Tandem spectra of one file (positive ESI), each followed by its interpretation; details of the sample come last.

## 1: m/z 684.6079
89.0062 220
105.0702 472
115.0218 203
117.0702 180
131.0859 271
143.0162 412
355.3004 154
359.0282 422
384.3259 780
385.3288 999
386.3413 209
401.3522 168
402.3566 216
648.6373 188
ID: Fragments with one fitting formula: 131.0859 C10H11+, 117.0702 C9H9+, 105.0702 C8H9+. Observed at 31.0 min.

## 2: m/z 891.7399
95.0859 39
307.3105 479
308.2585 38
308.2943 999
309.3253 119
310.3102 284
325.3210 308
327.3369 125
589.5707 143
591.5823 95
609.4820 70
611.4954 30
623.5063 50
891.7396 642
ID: The ion is C56H100NaO6+. This ion alone may not settle the call. Some main peaks are unassigned, so the spectrum may be mixed. Observed at 31.0 min.

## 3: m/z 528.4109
83.0863 101 C6H11+
85.1018 456 C6H13+
87.0447 84 C4H7O2+
89.0603 999 C4H9O2+
107.0493 40 C7H7O+
117.0913 69 C6H13O2+
129.9884 22
133.0650 35
133.0860 676 C6H13O3+
141.1642 75 C10H21+
177.1118 169
445.2539 25
511.3846 31
ID: Tentatively CCCCCCCCCCOCCOCCOCCOCCOCCOCCOCCOCCO or a related isomer (C26H54O9, [M+NH4]+). Class: Organooxygen compounds. Observed at 31.3 min.
Chance of each structure for C26H54O9 [M+NH4]+: 0.47 CCCCCCCCCCOCCOCCOCCOCCOCCOCCOCCOCCO | 0.08 CC(C)CCCCCCCOCCOCCOCCOCCOCCOCCOCCOCCO | 0.04 CCCCCC(CCC)COCCOCCOCCOCCOCCOCCOCCOCCO | 0.41 something else

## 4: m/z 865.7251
81.0705 31 C6H9+
83.0860 21 C6H11+
95.0860 59 C7H11+
97.1017 21 C7H13+
121.1013 23 C9H13+
135.1169 20 C10H15+
418.1726 20
563.5029 27 C34H68NaO4+
575.5018 112 C35H68NaO4+
585.4861 21 C36H66NaO4+
597.4865 188 C37H66NaO4+
609.4836 31
802.2967 19
865.7242 999 precursor
ID: Ion formula probably C54H98NaO6+. Observed at 31.3 min.

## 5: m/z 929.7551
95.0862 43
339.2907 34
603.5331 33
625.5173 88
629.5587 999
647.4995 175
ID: The ion is C59H102NaO6+. This ion alone may not settle the call. Observed at 31.1 min.

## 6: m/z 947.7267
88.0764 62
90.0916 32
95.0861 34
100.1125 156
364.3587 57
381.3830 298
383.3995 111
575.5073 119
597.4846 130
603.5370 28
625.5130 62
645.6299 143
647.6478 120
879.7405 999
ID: Fragments with one fitting formula: 100.1125 C6H14N+, 88.0764 C4H10NO+. Observed at 31.3 min.

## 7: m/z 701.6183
105.0703 200 C8H9+
117.0701 139 C9H9+
122.0966 27
131.0856 166 C10H11+
143.0855 28
145.1010 69 C11H13+
173.1322 36
187.1479 29
201.1634 32
355.2992 132
367.2999 55 C26H39O+
384.3256 999
401.3526 399
665.5951 57
ID: Ion formula probably C44H81N2O4+. Class: Fatty Acyls. Observed at 31.0 min.
Chance of each structure for C44H80N2O4 [M+H]+: 0.42 CCCCCCC(O)CCCCCCCCCCC(=O)NCc1cccc(CNC(=O)CCCCCCCCCCC(O)CCCCCC)c1 | 0.58 something else

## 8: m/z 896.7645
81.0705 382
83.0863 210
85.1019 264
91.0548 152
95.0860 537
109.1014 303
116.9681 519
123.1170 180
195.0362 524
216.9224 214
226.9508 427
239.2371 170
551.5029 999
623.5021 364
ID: Fragments with one fitting formula: 123.1170 C9H15+, 109.1014 C8H13+, 95.0860 C7H11+, 91.0548 C7H7+, 85.1019 C6H13+, 83.0863 C6H11+, 81.0705 C6H9+. Observed at 30.9 min.

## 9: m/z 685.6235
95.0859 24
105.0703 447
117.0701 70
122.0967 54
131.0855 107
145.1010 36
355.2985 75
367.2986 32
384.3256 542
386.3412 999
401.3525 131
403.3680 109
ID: Ion formula probably C44H81N2O3+. Observed at 30.9 min.

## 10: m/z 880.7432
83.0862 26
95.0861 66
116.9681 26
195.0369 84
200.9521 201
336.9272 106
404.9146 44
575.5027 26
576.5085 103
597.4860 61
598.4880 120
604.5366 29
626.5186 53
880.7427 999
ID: Ion formula probably C55H100NaO6+. What was isolated is the M+1 isotope of that ion. Observed at 31.1 min.

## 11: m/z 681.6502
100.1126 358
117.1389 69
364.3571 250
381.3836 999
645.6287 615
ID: The ion is C42H85N2O4+. Observed at 31.2 min.

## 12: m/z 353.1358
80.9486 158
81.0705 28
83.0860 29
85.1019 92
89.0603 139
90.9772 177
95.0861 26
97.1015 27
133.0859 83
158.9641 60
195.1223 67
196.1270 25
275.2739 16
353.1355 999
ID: Fragments with one fitting formula: 133.0859 C6H13O3+, 97.1015 C7H13+, 95.0861 C7H11+, 89.0603 C4H9O2+, 85.1019 C6H13+, 83.0860 C6H11+, 81.0705 C6H9+. Observed at 31.1 min.

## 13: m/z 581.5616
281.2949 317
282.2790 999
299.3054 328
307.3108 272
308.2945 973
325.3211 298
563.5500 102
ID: Ion C36H73N2O3+, likely [M+H]+ of C36H72N2O3; structure open. Observed at 31.0 min.

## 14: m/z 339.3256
81.0706 495 C6H9+
83.0862 693 C6H11+
85.1018 447 C6H13+
95.0861 616 C7H11+
97.1017 624 C7H13+
109.1014 423 C8H13+
121.1013 565 C9H13+
135.1168 718 C10H15+
139.1116 412 C9H15O+
149.1324 618 C11H17+ (loss of C11H26O2)
153.1272 354 C10H17O+ (loss of C12H26O)
163.1480 452 C12H19+ (loss of C10H24O2)
247.2418 999
265.2523 612
ID: The ion is C22H43O2+. Class: Fatty Acyls. Observed at 31.0 min.

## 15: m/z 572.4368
83.0862 50 C6H11+
85.1019 370 C6H13+
87.0446 32
89.0603 999 C4H9O2+
99.1176 28
117.0913 53 C6H13O2+
131.0704 29
133.0859 669 C6H13O3+
141.1636 47 C10H21+
177.1123 230 C8H17O4+
221.1403 31
229.2145 41
ID: Tentatively CCCCCCCCCCOCCOCCOCCOCCOCCOCCOCCOCCOCCO or a related isomer (C28H58O10, [M+NH4]+). Class: Organooxygen compounds. Observed at 31.1 min.
Chance of each structure for C28H58O10 [M+NH4]+: 0.32 CCCCCCCCCCOCCOCCOCCOCCOCCOCCOCCOCCOCCO | 0.04 CC(C)CCCCCCCOCCOCCOCCOCCOCCOCCOCCOCCOCCO | 0.64 something else

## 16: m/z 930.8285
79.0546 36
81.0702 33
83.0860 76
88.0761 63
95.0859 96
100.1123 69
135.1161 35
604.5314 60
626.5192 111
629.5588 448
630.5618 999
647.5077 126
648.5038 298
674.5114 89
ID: Fragments with one fitting formula: 100.1123 C6H14N+, 95.0859 C7H11+, 88.0761 C4H10NO+, 83.0860 C6H11+. Observed at 31.2 min.

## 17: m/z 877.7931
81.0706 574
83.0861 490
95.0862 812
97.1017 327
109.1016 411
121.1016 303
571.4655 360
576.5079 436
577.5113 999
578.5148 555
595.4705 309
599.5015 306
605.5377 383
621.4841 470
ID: Fragments with one fitting formula: 121.1016 C9H13+, 109.1016 C8H13+, 97.1017 C7H13+, 95.0862 C7H11+, 83.0861 C6H11+, 81.0706 C6H9+. Observed at 31.1 min.

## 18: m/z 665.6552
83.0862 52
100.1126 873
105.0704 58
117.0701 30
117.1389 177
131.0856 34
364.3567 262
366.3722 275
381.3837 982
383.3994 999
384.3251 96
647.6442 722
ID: Ion C42H85N2O3+, likely [M+H]+ of C42H84N2O3; structure open. Observed at 31.0 min.

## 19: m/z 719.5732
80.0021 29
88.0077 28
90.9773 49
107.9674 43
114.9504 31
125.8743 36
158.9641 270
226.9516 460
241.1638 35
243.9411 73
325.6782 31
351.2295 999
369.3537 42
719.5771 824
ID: Ion formula probably C49H76NaO2+. This ion alone may not settle the call. Observed at 31.0 min.

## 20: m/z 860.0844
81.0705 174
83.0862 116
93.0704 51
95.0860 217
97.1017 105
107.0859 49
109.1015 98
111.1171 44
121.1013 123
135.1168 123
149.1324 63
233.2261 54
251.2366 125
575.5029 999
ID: Fragments with one fitting formula: 121.1013 C9H13+, 109.1015 C8H13+, 97.1017 C7H13+, 95.0860 C7H11+, 93.0704 C7H9+, 83.0862 C6H11+, 81.0705 C6H9+. Observed at 30.9 min.

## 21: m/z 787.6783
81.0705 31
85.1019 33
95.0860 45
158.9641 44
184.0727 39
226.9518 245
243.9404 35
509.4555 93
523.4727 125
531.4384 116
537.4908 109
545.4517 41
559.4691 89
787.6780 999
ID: The ion is C48H92NaO6+. Observed at 31.2 min.

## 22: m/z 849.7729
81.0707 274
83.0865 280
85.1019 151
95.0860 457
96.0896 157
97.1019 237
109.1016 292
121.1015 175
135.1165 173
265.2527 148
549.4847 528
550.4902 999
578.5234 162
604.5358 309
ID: The ion is C53H102NO6+. What was isolated is the M+1 isotope of that ion. Observed at 31.1 min.

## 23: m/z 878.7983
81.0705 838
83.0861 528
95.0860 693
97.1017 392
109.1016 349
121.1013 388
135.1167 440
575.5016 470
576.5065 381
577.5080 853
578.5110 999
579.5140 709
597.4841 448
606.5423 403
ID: Fragments with one fitting formula: 121.1013 C9H13+, 109.1016 C8H13+, 97.1017 C7H13+, 95.0860 C7H11+, 83.0861 C6H11+, 81.0705 C6H9+. Observed at 31.3 min.

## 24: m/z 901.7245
81.0706 76 C6H9+
83.0863 28 C6H11+
85.1018 55 C6H13+
93.0705 29 C7H9+
95.0858 104 C7H11+
109.1017 68 C8H13+
239.2378 26 C16H31O+
351.2301 82 C22H32NaO2+
551.5041 125
573.4822 119
602.5252 60
623.5010 95
645.4838 245
901.7238 999 precursor
ID: The ion is C57H98NaO6+. Class: Glycerolipids. Observed at 31.0 min.

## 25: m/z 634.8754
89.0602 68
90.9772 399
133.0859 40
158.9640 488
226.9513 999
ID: Likely inorganic or metal-containing ion. Observed at 31.0 min.

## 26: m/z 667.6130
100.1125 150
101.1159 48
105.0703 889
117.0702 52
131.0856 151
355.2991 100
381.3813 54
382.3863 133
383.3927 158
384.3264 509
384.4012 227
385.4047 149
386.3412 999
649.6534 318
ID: Fragments with one fitting formula: 131.0856 C10H11+, 117.0702 C9H9+, 105.0703 C8H9+, 100.1125 C6H14N+. Observed at 31.3 min.

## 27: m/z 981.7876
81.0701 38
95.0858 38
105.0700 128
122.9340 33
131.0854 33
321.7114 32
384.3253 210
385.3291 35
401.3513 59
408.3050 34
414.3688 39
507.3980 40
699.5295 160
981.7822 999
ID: Fragments with one fitting formula: 105.0700 C8H9+, 95.0858 C7H11+, 81.0701 C6H9+. Observed at 31.2 min.

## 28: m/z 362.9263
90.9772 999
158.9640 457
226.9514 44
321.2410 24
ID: Probably not a sample metabolite as such: salt cluster ion, C5H5O10Na6+. Observed at 31.1 min.

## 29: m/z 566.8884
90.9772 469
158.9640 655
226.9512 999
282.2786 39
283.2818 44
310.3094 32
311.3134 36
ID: Likely inorganic or metal-containing ion. Observed at 31.1 min.

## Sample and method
Organism: Homo sapiens
MS platform: Exactive (Thermo Scientific)
Treatment: untreated control
Strain: HepG2
Material: hepatoma cells
Extract: chloroform/methanol
Project: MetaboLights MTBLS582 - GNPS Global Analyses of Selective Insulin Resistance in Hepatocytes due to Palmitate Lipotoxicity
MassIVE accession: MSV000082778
